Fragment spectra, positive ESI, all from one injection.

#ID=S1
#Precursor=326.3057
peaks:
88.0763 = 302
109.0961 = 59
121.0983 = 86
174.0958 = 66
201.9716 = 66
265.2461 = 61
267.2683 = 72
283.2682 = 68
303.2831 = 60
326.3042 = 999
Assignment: Fragment formulas: 267.2683 C18H35O+, 88.0763 C4H10NO+. Tentatively the lipid NAE 18:1 (C20H39NO2, [M+H]+). Observed at 457 s.

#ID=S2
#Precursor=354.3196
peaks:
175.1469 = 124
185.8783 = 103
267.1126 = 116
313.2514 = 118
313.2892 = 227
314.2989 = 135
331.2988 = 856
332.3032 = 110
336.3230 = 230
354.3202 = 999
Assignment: No confident match or formula. Observed at 427 s.

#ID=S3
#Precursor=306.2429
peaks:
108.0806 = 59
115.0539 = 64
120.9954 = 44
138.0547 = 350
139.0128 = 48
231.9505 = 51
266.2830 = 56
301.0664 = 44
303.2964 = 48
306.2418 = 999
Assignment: Tentative composition C19H32NO2+. Observed at 464 s.

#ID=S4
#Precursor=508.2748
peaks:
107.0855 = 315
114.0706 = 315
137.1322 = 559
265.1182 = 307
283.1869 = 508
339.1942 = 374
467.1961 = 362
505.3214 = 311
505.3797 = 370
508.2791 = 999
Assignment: Low-mass fragments fit 137.1322 C10H17+, 107.0855 C8H11+. Observed at 411 s.

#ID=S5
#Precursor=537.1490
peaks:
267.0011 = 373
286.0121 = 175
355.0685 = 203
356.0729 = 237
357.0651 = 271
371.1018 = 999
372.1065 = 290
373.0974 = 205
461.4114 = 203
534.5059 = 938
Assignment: No confident match or formula. Observed at 450 s.

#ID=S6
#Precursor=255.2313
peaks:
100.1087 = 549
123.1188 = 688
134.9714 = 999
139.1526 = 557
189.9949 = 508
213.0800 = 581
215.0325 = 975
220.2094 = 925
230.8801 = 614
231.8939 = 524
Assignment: Tentative composition C16H31O2+. A better scan would help confirm this. Some main peaks are unassigned, so the spectrum may be mixed. Observed at 429 s.

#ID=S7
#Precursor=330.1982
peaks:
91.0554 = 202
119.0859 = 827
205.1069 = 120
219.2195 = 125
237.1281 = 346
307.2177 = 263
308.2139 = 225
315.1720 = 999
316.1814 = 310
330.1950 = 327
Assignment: Likely formula C22H23N3 ([M+H]+, ion C22H24N3+). A better scan would help confirm this. Observed at 407 s.
Candidates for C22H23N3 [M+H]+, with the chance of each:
new fuchsin free base, CC1=CC(=C(c2ccc(N)c(C)c2)c2ccc(N)c(C)c2)C=CC1=N: 0.15
not listed: 0.85

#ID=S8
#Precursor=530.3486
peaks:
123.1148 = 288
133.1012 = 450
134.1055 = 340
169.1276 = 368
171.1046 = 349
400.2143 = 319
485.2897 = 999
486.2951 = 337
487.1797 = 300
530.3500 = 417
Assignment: Losses from the precursor: C2H7N to 485.2897. Low-mass fragments fit 133.1012 C10H13+. Observed at 410 s.

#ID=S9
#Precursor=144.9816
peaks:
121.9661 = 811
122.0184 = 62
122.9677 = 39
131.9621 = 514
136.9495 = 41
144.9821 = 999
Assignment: Reads as inorganic or metal-containing ion. Observed at 437 s.

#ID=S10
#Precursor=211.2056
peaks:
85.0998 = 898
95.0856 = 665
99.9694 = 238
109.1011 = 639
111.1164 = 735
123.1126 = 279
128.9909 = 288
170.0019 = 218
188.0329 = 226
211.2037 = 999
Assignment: Low-mass fragments fit 111.1164 C8H15+, 109.1011 C8H13+, 95.0856 C7H11+. Observed at 414 s.

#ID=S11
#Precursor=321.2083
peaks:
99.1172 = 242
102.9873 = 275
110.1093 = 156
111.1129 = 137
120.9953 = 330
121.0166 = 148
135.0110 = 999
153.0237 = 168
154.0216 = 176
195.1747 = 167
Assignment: Likely formula C16H32O4S ([M+H]+, ion C16H33O4S+). A better scan would help confirm this. Observed at 424 s.

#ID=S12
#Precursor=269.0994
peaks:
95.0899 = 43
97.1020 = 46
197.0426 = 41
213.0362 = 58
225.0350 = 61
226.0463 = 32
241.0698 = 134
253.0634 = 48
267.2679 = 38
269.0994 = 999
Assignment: Peaks explained: 213.0362 C13H9OS+, 197.0426 C13H9S+. Composition C17H17OS+; not identified further. Observed at 409 s.

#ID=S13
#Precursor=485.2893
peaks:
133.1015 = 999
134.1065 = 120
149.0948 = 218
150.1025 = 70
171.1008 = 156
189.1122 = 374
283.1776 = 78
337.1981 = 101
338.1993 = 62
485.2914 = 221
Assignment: [M+H]+ of C29H40O6, probably CCCc1ccc(C2OC(C(O)CO)C3OC(c4ccc(CCC)cc4)OC(CCC)C3O2)cc1. A better scan would help confirm this. Observed at 410 s.
Candidates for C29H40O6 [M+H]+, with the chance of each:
CCCc1ccc(C2OC(C(O)CO)C3OC(c4ccc(CCC)cc4)OC(CCC)C3O2)cc1: 0.77
not listed: 0.23

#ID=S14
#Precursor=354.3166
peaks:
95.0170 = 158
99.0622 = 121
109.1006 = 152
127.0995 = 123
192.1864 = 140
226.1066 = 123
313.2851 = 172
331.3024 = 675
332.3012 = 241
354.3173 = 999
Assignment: Low-mass fragments fit 109.1006 C8H13+. Observed at 457 s.

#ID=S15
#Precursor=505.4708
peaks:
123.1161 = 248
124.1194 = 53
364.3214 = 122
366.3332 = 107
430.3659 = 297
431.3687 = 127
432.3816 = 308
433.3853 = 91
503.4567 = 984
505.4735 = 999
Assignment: Candidate ion formulas, none certain: C32H61N2O2+, score 0.14. Low-mass fragments fit 123.1161 C9H15+. Observed at 426 s.

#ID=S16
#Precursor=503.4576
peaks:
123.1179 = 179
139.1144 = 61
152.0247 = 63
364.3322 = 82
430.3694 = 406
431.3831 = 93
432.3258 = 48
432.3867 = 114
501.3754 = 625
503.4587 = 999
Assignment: Unknown. Observed at 438 s.

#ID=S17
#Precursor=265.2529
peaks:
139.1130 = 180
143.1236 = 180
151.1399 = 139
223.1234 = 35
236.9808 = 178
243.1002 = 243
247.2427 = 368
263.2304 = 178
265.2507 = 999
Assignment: Tentative composition C18H33O+. Observed at 433 s.

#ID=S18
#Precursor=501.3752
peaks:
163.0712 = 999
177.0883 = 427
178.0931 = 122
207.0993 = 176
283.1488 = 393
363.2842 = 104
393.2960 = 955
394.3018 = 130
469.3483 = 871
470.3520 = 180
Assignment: Main product ions: 469.3483 C23H45N6O4+, 363.2842 C18H39N2O5+, 207.0993 C8H11N6O+, 177.0883 C7H9N6+, 163.0712 C5H11N2O4+. Tentative composition C24H49N6O5+. Observed at 445 s.

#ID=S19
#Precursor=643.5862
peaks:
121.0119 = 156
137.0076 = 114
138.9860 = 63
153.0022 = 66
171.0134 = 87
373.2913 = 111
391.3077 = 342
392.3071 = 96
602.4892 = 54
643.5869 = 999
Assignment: Tentative composition C39H79O6+. A better scan would help confirm this. Observed at 458 s.

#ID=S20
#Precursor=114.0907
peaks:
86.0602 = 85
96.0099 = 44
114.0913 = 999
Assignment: Tentative composition C6H12NO+. May be an in-source fragment. Observed at 444 s.

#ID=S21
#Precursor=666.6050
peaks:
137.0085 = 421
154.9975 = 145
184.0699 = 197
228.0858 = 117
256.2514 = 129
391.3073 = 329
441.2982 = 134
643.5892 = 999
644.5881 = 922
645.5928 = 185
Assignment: Tentative composition C41H80NO5+. Some main peaks are unassigned, so the spectrum may be mixed. Observed at 446 s.

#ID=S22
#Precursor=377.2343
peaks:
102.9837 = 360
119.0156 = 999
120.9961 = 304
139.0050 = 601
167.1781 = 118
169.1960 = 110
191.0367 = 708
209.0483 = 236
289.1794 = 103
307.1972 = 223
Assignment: Fragments: 191.0367 C7H11O4S+, 119.0156 C4H7O2S+. Likely formula C19H36O5S ([M+H]+, ion C19H37O5S+). Observed at 411 s.

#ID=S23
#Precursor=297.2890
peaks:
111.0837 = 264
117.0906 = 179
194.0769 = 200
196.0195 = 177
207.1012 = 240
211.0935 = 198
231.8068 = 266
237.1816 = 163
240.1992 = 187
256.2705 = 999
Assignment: Tentative composition C18H37N2O+. A better scan would help confirm this. Some main peaks are unassigned, so the spectrum may be mixed. Observed at 426 s.

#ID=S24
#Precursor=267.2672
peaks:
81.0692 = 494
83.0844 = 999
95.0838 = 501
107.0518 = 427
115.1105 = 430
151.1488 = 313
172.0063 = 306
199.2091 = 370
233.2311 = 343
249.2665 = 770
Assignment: Low-mass fragments fit 151.1488 C11H19+, 83.0844 C6H11+, 81.0692 C6H9+. Observed at 416 s.

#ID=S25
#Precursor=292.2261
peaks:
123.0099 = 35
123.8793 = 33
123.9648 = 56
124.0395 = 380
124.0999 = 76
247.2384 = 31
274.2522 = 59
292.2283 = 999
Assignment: Tentative composition C18H30NO2+. A better scan would help confirm this. Observed at 458 s.

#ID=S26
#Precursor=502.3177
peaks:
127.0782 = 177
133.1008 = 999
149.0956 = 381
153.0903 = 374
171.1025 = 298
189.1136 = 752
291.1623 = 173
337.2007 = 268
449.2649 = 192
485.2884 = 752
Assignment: Main product ions: 485.2884 C29H41O6+, 133.1008 C10H13+. Tentative composition C29H44NO6+. Observed at 410 s.

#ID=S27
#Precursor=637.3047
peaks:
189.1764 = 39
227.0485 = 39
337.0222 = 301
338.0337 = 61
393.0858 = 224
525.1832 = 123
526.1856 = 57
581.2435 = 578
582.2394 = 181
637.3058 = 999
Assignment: Fragment formulas: 581.2435 C29H43O8P2+, 525.1832 C25H35O8P2+, 393.0858 C15H23O8P2+. Tentative composition C33H51O8P2+. Observed at 441 s.
Candidates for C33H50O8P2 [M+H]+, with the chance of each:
CC(C)(C)c1ccc(OP2(=O)OCC3(CO2)COP(=O)(Oc2ccc(C(C)(C)C)cc2C(C)(C)C)OC3)c(C(C)(C)C)c1: 0.47
not listed: 0.53

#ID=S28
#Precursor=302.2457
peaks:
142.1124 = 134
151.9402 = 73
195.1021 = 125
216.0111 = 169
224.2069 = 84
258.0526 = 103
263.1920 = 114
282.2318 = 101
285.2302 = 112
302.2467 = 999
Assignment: Tentative composition C18H33NNaO+. This ion alone may not settle the call. Observed at 416 s.

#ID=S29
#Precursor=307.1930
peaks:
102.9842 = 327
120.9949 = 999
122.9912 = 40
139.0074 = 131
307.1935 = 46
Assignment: Candidate ion formulas, none certain: C15H31O4S+, score 0.11. Observed at 451 s.

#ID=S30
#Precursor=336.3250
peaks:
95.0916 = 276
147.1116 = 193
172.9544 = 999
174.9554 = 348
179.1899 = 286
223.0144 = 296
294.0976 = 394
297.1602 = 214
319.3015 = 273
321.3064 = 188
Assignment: Tentative composition C22H42NO+. A better scan would help confirm this. Some main peaks are unassigned, so the spectrum may be mixed. Observed at 409 s.

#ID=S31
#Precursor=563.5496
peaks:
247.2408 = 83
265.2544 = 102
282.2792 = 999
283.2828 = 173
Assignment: Tentative composition C36H71N2O2+. A better scan would help confirm this. Observed at 437 s.

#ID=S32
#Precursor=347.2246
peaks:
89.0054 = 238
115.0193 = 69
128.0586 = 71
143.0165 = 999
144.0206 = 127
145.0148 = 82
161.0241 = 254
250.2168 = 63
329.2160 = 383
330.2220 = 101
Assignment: Peaks explained: 329.2160 C18H33O3S+, 143.0165 C6H7O2S+, 89.0054 C3H5OS+. Tentative composition C18H35O4S+. Observed at 420 s.

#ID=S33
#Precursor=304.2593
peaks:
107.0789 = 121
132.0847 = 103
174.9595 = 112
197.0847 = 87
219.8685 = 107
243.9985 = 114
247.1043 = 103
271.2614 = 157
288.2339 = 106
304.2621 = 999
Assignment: Tentative composition C18H35NNaO+. This ion alone may not settle the call. Observed at 436 s.

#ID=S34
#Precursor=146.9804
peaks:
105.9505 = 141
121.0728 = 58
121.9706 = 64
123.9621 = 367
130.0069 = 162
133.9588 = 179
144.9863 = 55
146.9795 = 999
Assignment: Reads as inorganic or metal-containing ion. Observed at 430 s.

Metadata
Sample origin: Homo sapiens
Mass spectrometer: maXis
Preparation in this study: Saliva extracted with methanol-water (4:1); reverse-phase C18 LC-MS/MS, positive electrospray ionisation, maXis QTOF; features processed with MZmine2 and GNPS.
Clinical group: severe dental caries
Material: saliva
Dentition stage: Mixed
Method: C18 reverse phase, ESI positive, maXis
Extract: methanol-water (4:1)
Title: Children Saliva
